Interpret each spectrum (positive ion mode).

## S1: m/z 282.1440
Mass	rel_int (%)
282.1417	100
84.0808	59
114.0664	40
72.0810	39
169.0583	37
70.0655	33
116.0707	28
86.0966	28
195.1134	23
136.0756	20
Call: Tentative formulas, best first: C13H20N3O4+ 0.74. If right, neutral C13H19N3O4, [M+H]+. Assuming C13H20N3O4+: fragment formulas: 195.1134 C10H15N2O2+, 136.0756 C8H10NO+, 116.0707 C5H10NO2+, 114.0664 C4H8N3O+, 86.0966 C5H12N+, 84.0808 C5H10N+, 72.0810 C4H10N+, 70.0655 C4H8N+. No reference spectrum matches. Eluted at 52 s.

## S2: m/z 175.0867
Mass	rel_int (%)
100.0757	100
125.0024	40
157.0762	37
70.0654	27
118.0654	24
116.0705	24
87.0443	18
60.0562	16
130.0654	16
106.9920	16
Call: Ion C10H11N2O+, likely [M+H]+ of C10H10N2O; structure open. Eluted at 52 s.

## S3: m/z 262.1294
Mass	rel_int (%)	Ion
86.0966	100	C5H12N+
202.1076	61	C9H16NO4+
114.0914	35	C6H12NO+
132.1019	27	C6H14NO2+
184.0971	26	C9H14NO3+
144.0808	20	C10H10N+
245.0917	19
156.1023	19	C8H14NO2+
188.0707	17
84.0445	17	C4H6NO+
Call: Ion C11H20NO6+, likely [M+H]+ of C11H19NO6; structure open. (p = 0.71). Eluted at 58 s.

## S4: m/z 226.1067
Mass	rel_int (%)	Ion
207.1136	100
208.1097	81
226.1066	59	precursor
163.0756	44	C10H11O2+
149.0598	42	C9H9O2+
72.0811	37
161.1077	32
140.0454	32
84.0809	29
180.1135	27
Call: Best ion formula, uncertain: C11H16NO4+. This ion alone may not settle the call. (p = 0.68). Eluted at 60 s.

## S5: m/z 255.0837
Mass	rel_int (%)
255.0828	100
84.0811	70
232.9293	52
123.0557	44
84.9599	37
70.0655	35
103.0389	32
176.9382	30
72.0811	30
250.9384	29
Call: By mass alone: 123.0557 C6H7N2O+, 103.0389 C4H7O3+, 84.0811 C5H10N+, 72.0811 C4H10N+, 70.0655 C4H8N+. Commonly read as 84.0811 (lysine or pipecolate immonium), 70.0655 (proline immonium), though other structures fit. Formula: undetermined. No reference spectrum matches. Eluted at 61 s.

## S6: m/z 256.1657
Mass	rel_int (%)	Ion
256.1659	100	precursor
232.9279	63
250.9399	62
84.0809	50	C5H10N+
74.0715	42
89.0598	40
70.0654	39	C4H8N+
84.9598	39
176.9381	34
72.0811	31	C4H10N+
Call: Composition C12H22N3O3+; not identified further. This ion alone may not settle the call. (p = 0.98). Eluted at 62 s.

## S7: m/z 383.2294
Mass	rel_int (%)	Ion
148.1120	100	C10H14N+
84.0810	60	C5H10N+
70.0655	42	C4H8N+
173.1285	32	C8H17N2O2+
86.0965	31	C5H12N+
255.1340	31	C12H19N2O4+
110.0712	27	C5H8N3+
383.2306	15	precursor
211.1441	15	C11H19N2O2+
72.0811	14	C4H10N+
Call: Best ion formula, uncertain: C18H31N4O5+. This ion alone may not settle the call. (p = 0.53). Eluted at 63 s.

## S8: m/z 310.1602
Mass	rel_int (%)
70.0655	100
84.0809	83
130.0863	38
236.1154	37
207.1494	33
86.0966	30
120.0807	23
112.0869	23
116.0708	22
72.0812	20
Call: By mass alone: 120.0807 C8H10N+, 116.0708 C5H10NO2+, 112.0869 C5H10N3+, 86.0966 C5H12N+, 84.0809 C5H10N+, 72.0812 C4H10N+, 70.0655 C4H8N+. Commonly read as 120.0807 (phenylalanine immonium), 86.0966 (leucine or isoleucine immonium), 84.0809 (lysine or pipecolate immonium), though other structures fit. Formula: undetermined. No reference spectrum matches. Eluted at 65 s.

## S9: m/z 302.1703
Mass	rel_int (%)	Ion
86.0966	100	C5H12N+
114.0663	89	C4H8N3O+
72.0811	34	C4H10N+
84.0810	32	C5H10N+
70.0655	21	C4H8N+
199.1811	18	C11H23N2O+
285.1230	15
130.0863	15	C6H12NO2+
105.0697	14	C8H9+
152.0456	14	C6H6N3O2+
Call: Best ion formula, uncertain: C13H24N3O5+. (p = 0.55). Eluted at 67 s.

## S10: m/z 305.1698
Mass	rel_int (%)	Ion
100.0757	100	C5H10NO+
146.0815	66	C6H12NO3+
72.0810	61	C4H10N+
84.0808	60	C5H10N+
86.0965	59	C5H12N+
70.0655	39	C4H8N+
132.1021	32	C6H14NO2+
145.0974	31	C6H13N2O2+
130.0862	30	C6H12NO2+
173.0925	28	C7H13N2O3+
Call: Ion C13H25N2O6+, likely [M+H]+ of C13H24N2O6; structure open. Class: Carboxylic acids and derivatives. (p = 0.76). Eluted at 67 s.

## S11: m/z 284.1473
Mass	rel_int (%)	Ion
225.0759	100	C11H13O5+
86.0966	26	C5H12N+
84.0809	24	C5H10N+
239.0225	23
70.0655	21	C4H8N+
114.0663	17
138.0218	16
181.0501	16	C9H9O4+
223.0978	9	C12H15O4+
72.0810	9	C4H10N+
Call: Ion C14H22NO5+, likely [M]+ of C14H22NO5; structure open. (p = 0.89). Eluted at 67 s.
Ranked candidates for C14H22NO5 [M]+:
  COc1cc(C(=O)OCC[N+](C)(C)C)cc(OC)c1O (in silico) (0.21)
  something else (0.79)

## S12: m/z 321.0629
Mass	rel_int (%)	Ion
159.0278	100	C5H4N4NaO+
84.0809	16	C5H10N+
86.0966	16	C5H12N+
127.0866	13	C6H11N2O+
70.0655	13	C4H8N+
130.0863	10	C6H12NO2+
72.0812	9	C4H10N+
128.0707	8	C6H10NO2+
321.0642	4	precursor
175.0900	4
Call: Tentatively 5'-Methylthioinosine, CSCC1OC(n2cnc3c(=O)[nH]cnc32)C(O)C1O (C11H14N4O4S, [M+Na]+). (p = 0.52). Eluted at 74 s.
Ranked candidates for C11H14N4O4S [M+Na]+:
  5'-Methylthioinosine, CSCC1OC(n2cnc3c(=O)[nH]cnc32)C(O)C1O (0.52)
  CC1(n2cnc3c(=O)[nH]cnc32)OC(CO)C(O)C1S (0.05)
  CSC1OC(Cn2cnc3c(=O)[nH]cnc32)C(O)C1O (0.04)
  something else (0.39)

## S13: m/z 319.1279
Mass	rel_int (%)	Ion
84.0809	100	C5H10N+
319.1308	99	precursor
86.0964	84	C5H12N+
301.1176	80	C16H17N2O4+
211.0867	74	C13H11N2O+
72.0811	48	C4H10N+
70.0655	47	C4H8N+
148.0760	37	C9H10NO+
170.0599	20	C11H8NO+
130.0866	16	C6H12NO2+
Call: Best ion formula, uncertain: C16H19N2O5+. (p = 0.62). Eluted at 82 s.

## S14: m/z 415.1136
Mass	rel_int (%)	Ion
208.0606	100	C10H10NO4+
162.0551	90	C9H8NO2+
70.0655	21	C4H8N+
84.0810	7	C5H10N+
86.0966	7
209.0641	7
183.1495	4
102.0550	4
114.0661	2
212.1029	2
Call: Best ion formula, uncertain: C20H19N2O8+. (p = 0.71). Eluted at 84 s.

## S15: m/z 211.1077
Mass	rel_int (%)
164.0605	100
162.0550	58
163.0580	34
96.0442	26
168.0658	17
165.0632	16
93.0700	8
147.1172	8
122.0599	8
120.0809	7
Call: Best ion formula, uncertain: C10H15N2O3+. Eluted at 87 s.

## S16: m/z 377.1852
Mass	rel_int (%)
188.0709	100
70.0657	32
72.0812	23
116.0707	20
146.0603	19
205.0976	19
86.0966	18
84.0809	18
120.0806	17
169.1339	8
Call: Tentative formulas, best first: C23H25N2O3+ 0.76. If right, neutral C23H24N2O3, [M+H]+. Assuming C23H25N2O3+: fragment formulas: 205.0976 C11H13N2O2+, 188.0709 C11H10NO2+, 169.1339 C9H17N2O+, 146.0603 C9H8NO+, 120.0806 C8H10N+, 116.0707 C5H10NO2+, 86.0966 C5H12N+, 84.0809 C5H10N+, 72.0812 C4H10N+, 70.0657 C4H8N+. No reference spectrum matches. Eluted at 88 s.

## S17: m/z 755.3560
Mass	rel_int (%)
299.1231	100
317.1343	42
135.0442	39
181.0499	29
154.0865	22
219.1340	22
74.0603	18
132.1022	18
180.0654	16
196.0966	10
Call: By mass alone: 154.0865 C8H12NO2+, 132.1022 C6H14NO2+, 74.0603 C3H8NO+. Formula: undetermined. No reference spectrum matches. Eluted at 90 s.

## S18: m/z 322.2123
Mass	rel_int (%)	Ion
322.2126	100	precursor
84.0809	25	C5H10N+
60.0562	16
95.0491	16	C6H7O+
151.1233	14	C9H15N2+
111.0442	14	C6H7O2+
70.0655	12	C4H8N+
278.2216	12	C16H28N3O+
86.0965	11	C5H12N+
278.1137	10
Call: Composition C17H28N3O3+; not identified further. This scan alone may not settle the call. (p = 0.94). Eluted at 91 s.

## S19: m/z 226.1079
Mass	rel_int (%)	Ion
226.1072	100	precursor
162.0551	52	C9H8NO2+
126.0549	41	C6H8NO2+
207.0771	40
180.1020	31	C10H14NO2+
180.0656	22	C9H10NO3+
208.0972	11	C11H14NO3+
86.0964	10	C5H12N+
208.0610	10
208.0793	9
Call: Best ion formula, uncertain: C11H16NO4+. (p = 0.74). Eluted at 91 s.

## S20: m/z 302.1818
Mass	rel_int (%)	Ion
100.0506	100	C3H6N3O+
86.0966	73	C5H12N+
84.0808	18	C5H10N+
199.1803	16	C11H23N2O+
70.0655	15	C4H8N+
72.0811	14	C4H10N+
302.1793	9	precursor
120.0807	7	C8H10N+
114.0662	6	C4H8N3O+
154.0610	6	C6H8N3O2+
Call: Best ion formula, uncertain: C12H24N5O4+. (p = 0.50). Eluted at 106 s.

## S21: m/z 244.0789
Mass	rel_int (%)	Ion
86.0965	100	C5H12N+
244.0784	42	precursor
84.0809	36	C5H10N+
70.0655	29	C4H8N+
226.1543	15
130.0865	10	C6H12NO2+
138.0907	9
102.0919	9	C5H12NO+
121.0652	8	C8H9O+
212.1396	8
Call: Best ion formula, uncertain: C8H15NNaO6+. This spectrum alone may not be enough to confirm it. (p = 0.79). Eluted at 110 s.
Ranked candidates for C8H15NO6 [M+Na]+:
  CN(C=O)C1C(O)OC(CO)C(O)C1O (0.17)
  N-acetylglucosamine, CC(=O)NC1C(O)OC(CO)C(O)C1O (0.06)
  N-Acetyl-D-Mannosamine, CC(=O)NC(C=O)C(O)C(O)C(O)CO (0.03)
  something else (0.74)

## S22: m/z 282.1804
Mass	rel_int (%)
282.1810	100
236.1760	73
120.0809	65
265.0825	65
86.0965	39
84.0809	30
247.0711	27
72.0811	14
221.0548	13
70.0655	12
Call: Precursor loses CH2O2 to 236.1760. By mass alone: 120.0809 C8H10N+, 86.0965 C5H12N+, 84.0809 C5H10N+, 72.0811 C4H10N+, 70.0655 C4H8N+. Commonly read as 120.0809 (phenylalanine immonium), 86.0965 (leucine or isoleucine immonium), 84.0809 (lysine or pipecolate immonium), though other structures fit. Formula: undetermined. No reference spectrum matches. Eluted at 110 s.

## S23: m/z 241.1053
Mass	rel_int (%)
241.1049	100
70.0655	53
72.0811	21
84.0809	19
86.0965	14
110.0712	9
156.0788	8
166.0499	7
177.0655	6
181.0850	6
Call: Precursor loses C2H4O2 to 181.0850. By mass alone: 110.0712 C5H8N3+, 86.0965 C5H12N+, 84.0809 C5H10N+, 72.0811 C4H10N+, 70.0655 C4H8N+. Commonly read as 110.0712 (histidine immonium), 86.0965 (leucine or isoleucine immonium), 84.0809 (lysine or pipecolate immonium), though other structures fit. Formula: undetermined. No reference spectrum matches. Eluted at 112 s.

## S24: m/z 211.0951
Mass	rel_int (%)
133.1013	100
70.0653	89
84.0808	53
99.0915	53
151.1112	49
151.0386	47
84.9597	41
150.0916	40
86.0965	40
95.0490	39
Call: By mass alone: 150.0916 C9H12NO+, 133.1013 C10H13+, 99.0915 C5H11N2+, 70.0653 C4H8N+. Commonly read as 70.0653 (proline immonium), though other structures fit. Formula: undetermined. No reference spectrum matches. Eluted at 118 s.

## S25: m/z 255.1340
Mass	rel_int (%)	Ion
84.0810	100	C5H10N+
232.9282	98
255.1343	73	precursor
250.9378	67
86.0965	44	C5H12N+
204.9333	36
176.9385	32
238.1806	31
123.0551	31	C6H7N2O+
209.1287	30	C11H17N2O2+
Call: Best ion formula, uncertain: C12H19N2O4+. (p = 0.80). Eluted at 121 s.

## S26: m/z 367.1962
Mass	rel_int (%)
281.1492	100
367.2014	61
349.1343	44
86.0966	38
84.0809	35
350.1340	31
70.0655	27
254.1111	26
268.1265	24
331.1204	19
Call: By mass alone: 86.0966 C5H12N+, 84.0809 C5H10N+, 70.0655 C4H8N+. Commonly read as 86.0966 (leucine or isoleucine immonium), 84.0809 (lysine or pipecolate immonium), 70.0655 (proline immonium), though other structures fit. Formula: undetermined. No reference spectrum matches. Eluted at 122 s.

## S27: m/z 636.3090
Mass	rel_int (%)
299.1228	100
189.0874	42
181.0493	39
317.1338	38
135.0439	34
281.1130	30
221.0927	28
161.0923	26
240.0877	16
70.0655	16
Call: By mass alone: 161.0923 C6H13N2O3+, 70.0655 C4H8N+. Commonly read as 70.0655 (proline immonium), though other structures fit. Formula: undetermined. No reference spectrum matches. Eluted at 129 s.

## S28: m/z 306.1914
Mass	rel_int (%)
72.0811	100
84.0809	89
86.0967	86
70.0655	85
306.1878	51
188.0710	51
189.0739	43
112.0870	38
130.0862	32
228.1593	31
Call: By mass alone: 112.0870 C5H10N3+, 86.0967 C5H12N+, 84.0809 C5H10N+, 72.0811 C4H10N+, 70.0655 C4H8N+. Commonly read as 86.0967 (leucine or isoleucine immonium), 84.0809 (lysine or pipecolate immonium), 70.0655 (proline immonium), though other structures fit. Tentative formulas, best first: C14H28NO6+ 0.32. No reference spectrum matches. Eluted at 136 s.

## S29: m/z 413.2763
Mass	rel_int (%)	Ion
413.2767	100	precursor
86.0965	53	C5H12N+
70.0655	50	C4H8N+
84.0810	42	C5H10N+
72.0811	35	C4H10N+
350.2450	16	C19H32N3O3+
215.1394	16	C10H19N2O3+
130.0864	15	C6H12NO2+
110.0714	15	C5H8N3+
241.1545	14	C12H21N2O3+
Call: Best ion formula, uncertain: C20H37N4O5+. (p = 0.51). Eluted at 137 s.

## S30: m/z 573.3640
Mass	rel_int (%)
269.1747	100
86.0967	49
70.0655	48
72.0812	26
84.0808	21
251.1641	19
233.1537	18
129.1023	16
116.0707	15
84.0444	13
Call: By mass alone: 116.0707 C5H10NO2+, 86.0967 C5H12N+, 84.0808 C5H10N+, 84.0444 C4H6NO+, 72.0812 C4H10N+, 70.0655 C4H8N+. Commonly read as 86.0967 (leucine or isoleucine immonium), 84.0808 (lysine or pipecolate immonium), 70.0655 (proline immonium), though other structures fit. Tentative formulas, best first: C31H49N4O6+ 0.18. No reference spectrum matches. Eluted at 140 s.

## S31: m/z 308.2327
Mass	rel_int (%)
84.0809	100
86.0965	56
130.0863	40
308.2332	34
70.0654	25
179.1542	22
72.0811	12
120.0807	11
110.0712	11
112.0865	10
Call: By mass alone: 120.0807 C8H10N+, 112.0865 C5H10N3+, 110.0712 C5H8N3+, 86.0965 C5H12N+, 84.0809 C5H10N+, 72.0811 C4H10N+, 70.0654 C4H8N+. Commonly read as 86.0965 (leucine or isoleucine immonium), 84.0809 (lysine or pipecolate immonium), 70.0654 (proline immonium), though other structures fit. Tentative formulas, best first: C17H30N3O2+ 0.41. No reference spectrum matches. Eluted at 141 s.

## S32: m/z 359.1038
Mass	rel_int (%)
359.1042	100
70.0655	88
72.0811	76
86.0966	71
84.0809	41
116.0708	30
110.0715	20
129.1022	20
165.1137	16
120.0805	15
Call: By mass alone: 120.0805 C8H10N+, 116.0708 C5H10NO2+, 86.0966 C5H12N+, 84.0809 C5H10N+, 72.0811 C4H10N+, 70.0655 C4H8N+. Commonly read as 120.0805 (phenylalanine immonium), 86.0966 (leucine or isoleucine immonium), 84.0809 (lysine or pipecolate immonium), though other structures fit. Formula: undetermined. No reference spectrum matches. Eluted at 146 s.

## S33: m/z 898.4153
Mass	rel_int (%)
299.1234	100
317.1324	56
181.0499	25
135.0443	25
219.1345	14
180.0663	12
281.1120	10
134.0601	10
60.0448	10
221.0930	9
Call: By mass alone: 60.0448 C2H6NO+. Formula: undetermined. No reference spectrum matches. Eluted at 149 s.

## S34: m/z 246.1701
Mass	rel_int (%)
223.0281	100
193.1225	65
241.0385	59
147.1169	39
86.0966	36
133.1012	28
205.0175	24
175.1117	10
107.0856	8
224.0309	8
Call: Composition C12H24NO4+; not identified further. Some main peaks are unassigned, so the spectrum may be mixed. Eluted at 155 s.
